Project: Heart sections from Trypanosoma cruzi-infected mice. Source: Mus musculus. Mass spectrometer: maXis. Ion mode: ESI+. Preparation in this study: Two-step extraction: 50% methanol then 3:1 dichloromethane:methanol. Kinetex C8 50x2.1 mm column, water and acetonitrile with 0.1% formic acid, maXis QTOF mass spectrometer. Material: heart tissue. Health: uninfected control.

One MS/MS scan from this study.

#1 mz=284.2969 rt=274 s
* 284.296 (Intensität 100) [precursor]
* 84.083 (Intensität 16) [C5H10N+]
* 83.089 (Intensität 7)
* 266.285 (Intensität 6) [C18H36N+]
* 92.950 (Intensität 2)
* 81.073 (Intensität 2)
* 196.210 (Intensität 1) [C13H26N+]
* 228.942 (Intensität 1)
* 210.224 (Intensität 1) [C14H28N+]
* 96.091 (Intensität 1)
* 211.109 (Intensität 1)
* 108.082 (Intensität 1)
* 267.292 (Intensität 1)
* 180.937 (Intensität 1)
* 79.057 (Intensität 1) [C6H7+]
* 96.078 (Intensität 1)
* 242.244 (Intensität 1)
* 134.049 (Intensität 1)
* 136.045 (Intensität 1)
* 136.066 (Intensität 1)
* 198.107 (Intensität 1)
* 161.028 (Intensität 1)
* 194.120 (Intensität 1)
* 144.137 (Intensität 1)
* 252.264 (Intensität 1)
* 99.097 (Intensität 1)
* 131.004 (Intensität 1)
* 227.196 (Intensität 1)
* 79.022 (Intensität 1)
* 85.032 (Intensität 1)
* 97.102 (Intensität 1) [C7H13+]
* 133.100 (Intensität 1)
* 239.104 (Intensität 1)
* 85.087 (Intensität 1)
* 105.045 (Intensität 1)
* 190.930 (Intensität 1)
Interpretation: Ion C18H38NO+, likely [M+H]+ of C18H37NO; structure open. (p = 0.80).
Chance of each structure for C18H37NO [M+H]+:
  0.09 2-methyl-1-piperidin-2-yldodecan-2-ol, CCCCCCCCCCC(C)(O)CC1CCCCN1
  0.91 not listed
